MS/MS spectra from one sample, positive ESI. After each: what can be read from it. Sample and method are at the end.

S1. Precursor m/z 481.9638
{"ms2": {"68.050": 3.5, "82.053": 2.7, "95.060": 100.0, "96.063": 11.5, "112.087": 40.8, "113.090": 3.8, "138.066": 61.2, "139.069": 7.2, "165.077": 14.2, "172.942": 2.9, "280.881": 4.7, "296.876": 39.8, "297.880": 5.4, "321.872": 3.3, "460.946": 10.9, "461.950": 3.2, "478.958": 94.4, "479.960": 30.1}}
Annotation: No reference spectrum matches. No formula scored well. Low-mass fragments fit 138.066 C6H8N3O+, 112.087 C5H10N3+, 95.060 C5H7N2+. Retention 4.5 min.

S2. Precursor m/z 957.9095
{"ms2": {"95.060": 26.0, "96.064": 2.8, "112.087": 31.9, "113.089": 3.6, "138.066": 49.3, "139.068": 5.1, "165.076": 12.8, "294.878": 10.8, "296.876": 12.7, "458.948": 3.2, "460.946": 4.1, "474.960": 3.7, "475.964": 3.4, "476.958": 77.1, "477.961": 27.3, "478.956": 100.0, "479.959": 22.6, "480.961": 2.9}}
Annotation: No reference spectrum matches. No formula scored well. Low-mass fragments fit 112.087 C5H10N3+, 95.060 C5H7N2+. Retention 4.6 min.

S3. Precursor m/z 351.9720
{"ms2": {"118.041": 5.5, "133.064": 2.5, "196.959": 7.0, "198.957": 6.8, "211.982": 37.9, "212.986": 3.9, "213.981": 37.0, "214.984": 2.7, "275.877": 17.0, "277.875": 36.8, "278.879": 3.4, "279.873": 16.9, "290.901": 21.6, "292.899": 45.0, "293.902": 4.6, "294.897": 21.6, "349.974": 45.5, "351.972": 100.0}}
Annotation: Reads as inorganic or metal-containing ion. Retention 4.8 min.

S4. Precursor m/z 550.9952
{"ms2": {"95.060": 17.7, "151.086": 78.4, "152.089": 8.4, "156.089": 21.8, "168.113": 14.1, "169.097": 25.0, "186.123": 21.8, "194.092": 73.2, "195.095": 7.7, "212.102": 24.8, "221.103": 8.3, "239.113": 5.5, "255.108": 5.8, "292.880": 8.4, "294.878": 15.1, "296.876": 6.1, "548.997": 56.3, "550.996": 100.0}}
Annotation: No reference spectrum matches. No formula scored well. Low-mass fragments fit 95.060 C5H7N2+. Retention 4.8 min.

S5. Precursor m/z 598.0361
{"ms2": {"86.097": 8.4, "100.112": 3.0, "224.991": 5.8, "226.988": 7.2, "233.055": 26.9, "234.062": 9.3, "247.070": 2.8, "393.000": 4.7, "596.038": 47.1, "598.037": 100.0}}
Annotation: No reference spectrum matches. No formula scored well. Low-mass fragments fit 100.112 C6H14N+, 86.097 C5H12N+. Retention 4.8 min.

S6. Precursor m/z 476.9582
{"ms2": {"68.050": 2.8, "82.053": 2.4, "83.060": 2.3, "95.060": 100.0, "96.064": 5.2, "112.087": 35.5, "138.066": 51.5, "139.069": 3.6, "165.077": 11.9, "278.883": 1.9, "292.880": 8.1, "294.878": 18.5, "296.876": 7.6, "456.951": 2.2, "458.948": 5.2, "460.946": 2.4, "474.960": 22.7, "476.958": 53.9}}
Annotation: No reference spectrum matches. No formula scored well. Low-mass fragments fit 112.087 C5H10N3+, 95.060 C5H7N2+. Retention 4.9 min.

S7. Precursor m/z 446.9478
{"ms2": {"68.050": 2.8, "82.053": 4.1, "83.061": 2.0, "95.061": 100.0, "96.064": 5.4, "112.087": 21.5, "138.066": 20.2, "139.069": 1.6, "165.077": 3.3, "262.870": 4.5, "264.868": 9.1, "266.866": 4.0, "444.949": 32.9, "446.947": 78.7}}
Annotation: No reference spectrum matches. No formula scored well. Low-mass fragments fit 138.066 C6H8N3O+, 112.087 C5H10N3+, 95.061 C5H7N2+. Retention 4.9 min.

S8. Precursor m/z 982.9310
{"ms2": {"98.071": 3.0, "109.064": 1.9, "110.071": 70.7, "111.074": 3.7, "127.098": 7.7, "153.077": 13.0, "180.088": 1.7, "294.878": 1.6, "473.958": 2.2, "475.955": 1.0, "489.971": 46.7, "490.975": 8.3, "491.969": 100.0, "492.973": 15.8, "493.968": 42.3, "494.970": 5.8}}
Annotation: Possibly a dimer of the ion at 491.969. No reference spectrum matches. No formula scored well. Low-mass fragments fit 127.098 C5H11N4+, 110.071 C5H8N3+. Retention 5.0 min.

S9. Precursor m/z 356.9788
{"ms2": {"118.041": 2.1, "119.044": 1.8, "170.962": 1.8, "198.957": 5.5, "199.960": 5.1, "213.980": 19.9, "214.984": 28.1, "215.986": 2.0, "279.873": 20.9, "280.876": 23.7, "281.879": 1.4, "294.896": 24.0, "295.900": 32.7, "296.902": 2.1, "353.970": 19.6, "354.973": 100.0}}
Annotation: Reads as inorganic or metal-containing ion. Retention 5.0 min.

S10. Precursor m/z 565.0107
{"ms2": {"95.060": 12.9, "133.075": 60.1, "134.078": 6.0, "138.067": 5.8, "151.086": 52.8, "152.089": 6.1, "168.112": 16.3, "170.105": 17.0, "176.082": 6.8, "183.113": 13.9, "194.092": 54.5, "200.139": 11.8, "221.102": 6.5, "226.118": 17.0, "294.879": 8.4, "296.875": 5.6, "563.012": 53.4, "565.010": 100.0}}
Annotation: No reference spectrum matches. No formula scored well. Low-mass fragments fit 95.060 C5H7N2+. Retention 5.0 min.

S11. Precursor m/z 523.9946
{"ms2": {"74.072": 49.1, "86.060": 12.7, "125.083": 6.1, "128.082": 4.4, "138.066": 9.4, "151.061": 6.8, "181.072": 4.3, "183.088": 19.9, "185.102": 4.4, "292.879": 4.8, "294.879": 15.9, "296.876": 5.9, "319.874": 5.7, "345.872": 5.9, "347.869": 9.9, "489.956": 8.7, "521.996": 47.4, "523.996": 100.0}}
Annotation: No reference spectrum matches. No formula scored well. Low-mass fragments fit 138.066 C6H8N3O+, 128.082 C5H10N3O+, 125.083 C5H9N4+, 86.060 C4H8NO+, 74.072 C2H8N3+. Retention 5.2 min.

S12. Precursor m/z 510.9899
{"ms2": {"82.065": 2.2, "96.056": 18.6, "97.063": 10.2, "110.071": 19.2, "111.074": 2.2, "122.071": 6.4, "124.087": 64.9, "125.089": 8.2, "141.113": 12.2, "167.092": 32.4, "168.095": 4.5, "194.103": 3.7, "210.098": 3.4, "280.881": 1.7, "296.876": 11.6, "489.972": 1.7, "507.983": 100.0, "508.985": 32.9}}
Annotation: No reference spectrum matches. No formula scored well. Low-mass fragments fit 124.087 C6H10N3+, 122.071 C6H8N3+, 110.071 C5H8N3+, 96.056 C4H6N3+. Retention 5.2 min.

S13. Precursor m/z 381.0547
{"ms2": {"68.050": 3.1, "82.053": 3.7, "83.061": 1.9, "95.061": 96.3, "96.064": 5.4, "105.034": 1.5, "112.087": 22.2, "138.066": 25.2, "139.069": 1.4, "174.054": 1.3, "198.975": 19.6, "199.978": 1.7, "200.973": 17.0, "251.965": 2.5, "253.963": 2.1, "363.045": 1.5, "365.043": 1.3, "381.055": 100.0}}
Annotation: Likely COc1ccc(CC(=NO)C(=O)NCCc2c[nH]cn2)cc1Br (C15H17BrN4O3, [M+H]+). Retention 5.2 min.
Annotated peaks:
95.061 = C5H7N2+ from *CCc1c[nH]cn1
112.087 = C5H10N3+ from *NCCc1c[nH]cn1
138.066 = C6H8N3O+ from *C(=O)NCCc1c[nH]cn1
381.055 = precursor
Possible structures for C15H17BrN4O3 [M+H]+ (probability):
COc1ccc(CC(=NO)C(=O)NCCc2c[nH]cn2)cc1Br, p=76%
not listed, p=24%

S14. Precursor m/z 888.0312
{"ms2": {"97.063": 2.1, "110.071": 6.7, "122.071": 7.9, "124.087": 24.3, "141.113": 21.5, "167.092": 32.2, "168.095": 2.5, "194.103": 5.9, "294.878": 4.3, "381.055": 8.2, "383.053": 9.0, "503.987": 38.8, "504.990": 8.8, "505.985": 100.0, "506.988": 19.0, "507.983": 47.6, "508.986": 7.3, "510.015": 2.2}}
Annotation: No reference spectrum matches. No formula scored well. Low-mass fragments fit 124.087 C6H10N3+, 122.071 C6H8N3+, 110.071 C5H8N3+. Retention 5.3 min.

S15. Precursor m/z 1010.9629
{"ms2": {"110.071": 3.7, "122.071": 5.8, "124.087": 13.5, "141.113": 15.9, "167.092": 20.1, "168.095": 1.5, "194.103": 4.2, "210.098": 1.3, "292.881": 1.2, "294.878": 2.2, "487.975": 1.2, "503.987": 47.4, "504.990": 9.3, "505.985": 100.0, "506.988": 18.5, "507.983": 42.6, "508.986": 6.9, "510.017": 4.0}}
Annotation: Possibly a dimer of the ion at 505.985. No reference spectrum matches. No formula scored well. Low-mass fragments fit 141.113 C6H13N4+, 124.087 C6H10N3+, 122.071 C6H8N3+. Retention 5.3 min.

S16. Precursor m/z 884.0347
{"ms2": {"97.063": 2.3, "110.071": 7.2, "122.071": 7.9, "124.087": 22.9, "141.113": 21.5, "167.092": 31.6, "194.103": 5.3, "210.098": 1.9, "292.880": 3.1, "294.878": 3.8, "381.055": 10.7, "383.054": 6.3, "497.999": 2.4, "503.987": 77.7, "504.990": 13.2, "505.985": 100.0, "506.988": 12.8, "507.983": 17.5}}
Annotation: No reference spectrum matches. No formula scored well. Low-mass fragments fit 141.113 C6H13N4+, 124.087 C6H10N3+, 122.071 C6H8N3+, 110.071 C5H8N3+. Retention 5.3 min.

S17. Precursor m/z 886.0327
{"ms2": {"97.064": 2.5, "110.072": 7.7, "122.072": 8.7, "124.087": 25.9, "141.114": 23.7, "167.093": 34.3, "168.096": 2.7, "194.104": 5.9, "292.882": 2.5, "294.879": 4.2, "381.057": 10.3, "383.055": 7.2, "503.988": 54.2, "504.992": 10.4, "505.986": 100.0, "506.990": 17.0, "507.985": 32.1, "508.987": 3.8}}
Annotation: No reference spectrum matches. No formula scored well. Low-mass fragments fit 141.114 C6H13N4+, 124.087 C6H10N3+, 122.072 C6H8N3+, 110.072 C5H8N3+. Retention 5.3 min.

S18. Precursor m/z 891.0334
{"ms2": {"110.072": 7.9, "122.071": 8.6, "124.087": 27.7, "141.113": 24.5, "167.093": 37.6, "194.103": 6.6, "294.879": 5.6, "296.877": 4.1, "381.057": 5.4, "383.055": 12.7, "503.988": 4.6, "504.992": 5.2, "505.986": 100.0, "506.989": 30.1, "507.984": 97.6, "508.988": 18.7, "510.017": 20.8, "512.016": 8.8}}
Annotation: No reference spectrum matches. No formula scored well. Low-mass fragments fit 141.113 C6H13N4+, 124.087 C6H10N3+, 122.071 C6H8N3+, 110.072 C5H8N3+. Retention 5.3 min.

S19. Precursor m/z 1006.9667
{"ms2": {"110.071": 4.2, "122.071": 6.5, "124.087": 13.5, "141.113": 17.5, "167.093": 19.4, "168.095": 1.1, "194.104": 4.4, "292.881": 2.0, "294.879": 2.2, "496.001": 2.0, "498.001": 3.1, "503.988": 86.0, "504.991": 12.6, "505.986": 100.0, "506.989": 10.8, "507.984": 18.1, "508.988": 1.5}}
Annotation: Possibly a dimer of the ion at 503.988. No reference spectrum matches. No formula scored well. Low-mass fragments fit 141.113 C6H13N4+, 124.087 C6H10N3+, 122.071 C6H8N3+. Retention 5.4 min.

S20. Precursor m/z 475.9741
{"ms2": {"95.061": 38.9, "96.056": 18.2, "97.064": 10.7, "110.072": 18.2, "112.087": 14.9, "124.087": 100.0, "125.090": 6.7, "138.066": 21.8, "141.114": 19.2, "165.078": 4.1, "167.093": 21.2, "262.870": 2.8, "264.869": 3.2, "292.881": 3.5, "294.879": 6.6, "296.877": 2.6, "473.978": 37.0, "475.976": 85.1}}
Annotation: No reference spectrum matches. No formula scored well. Low-mass fragments fit 141.114 C6H13N4+, 138.066 C6H8N3O+, 124.087 C6H10N3+, 110.072 C5H8N3+, 95.061 C5H7N2+. Retention 5.4 min.

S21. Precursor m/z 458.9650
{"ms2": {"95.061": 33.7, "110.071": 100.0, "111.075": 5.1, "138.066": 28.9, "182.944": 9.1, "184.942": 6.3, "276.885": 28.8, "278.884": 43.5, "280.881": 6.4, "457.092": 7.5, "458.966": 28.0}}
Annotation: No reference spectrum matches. No formula scored well. Low-mass fragments fit 138.066 C6H8N3O+, 110.071 C5H8N3+, 95.061 C5H7N2+. Retention 5.5 min.

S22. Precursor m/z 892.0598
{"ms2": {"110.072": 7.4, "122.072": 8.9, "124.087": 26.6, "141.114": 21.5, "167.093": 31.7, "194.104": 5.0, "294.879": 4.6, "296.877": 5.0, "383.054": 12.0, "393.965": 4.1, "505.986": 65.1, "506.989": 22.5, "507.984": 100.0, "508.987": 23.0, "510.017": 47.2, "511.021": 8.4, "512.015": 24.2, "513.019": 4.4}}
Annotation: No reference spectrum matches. No formula scored well. Low-mass fragments fit 141.114 C6H13N4+, 124.087 C6H10N3+, 122.072 C6H8N3+, 110.072 C5H8N3+. Retention 5.5 min.

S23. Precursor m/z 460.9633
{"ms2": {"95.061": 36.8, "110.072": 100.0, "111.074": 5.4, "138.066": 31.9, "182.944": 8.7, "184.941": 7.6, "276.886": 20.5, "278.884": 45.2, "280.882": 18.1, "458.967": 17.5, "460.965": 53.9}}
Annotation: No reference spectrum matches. No formula scored well. Low-mass fragments fit 138.066 C6H8N3O+, 110.072 C5H8N3+, 95.061 C5H7N2+. Retention 5.5 min.

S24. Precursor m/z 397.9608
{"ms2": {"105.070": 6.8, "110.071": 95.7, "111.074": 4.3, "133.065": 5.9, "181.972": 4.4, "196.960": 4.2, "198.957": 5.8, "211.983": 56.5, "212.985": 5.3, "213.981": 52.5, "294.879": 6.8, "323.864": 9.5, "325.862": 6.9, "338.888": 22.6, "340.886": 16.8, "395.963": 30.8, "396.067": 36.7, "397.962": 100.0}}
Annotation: Reads as inorganic or metal-containing ion. Retention 5.6 min.

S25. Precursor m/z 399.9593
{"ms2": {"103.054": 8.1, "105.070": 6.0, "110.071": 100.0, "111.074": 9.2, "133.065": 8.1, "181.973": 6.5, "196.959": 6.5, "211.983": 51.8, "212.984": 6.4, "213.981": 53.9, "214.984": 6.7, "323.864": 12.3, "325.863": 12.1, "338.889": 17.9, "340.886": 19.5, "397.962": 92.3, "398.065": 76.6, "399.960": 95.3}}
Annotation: Reads as inorganic or metal-containing ion. Retention 5.6 min.

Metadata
Species: Verongula (sponge)
Study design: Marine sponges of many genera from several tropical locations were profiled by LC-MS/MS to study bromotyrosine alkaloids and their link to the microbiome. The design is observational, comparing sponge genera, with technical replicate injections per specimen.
Sample: setting: Florida Keys; material: frozen sponge tissue; extract: dichloromethane-methanol (1:1); method: C18 reversed phase, positive ESI, Bruker ImpactII Qq-TOF
Dataset: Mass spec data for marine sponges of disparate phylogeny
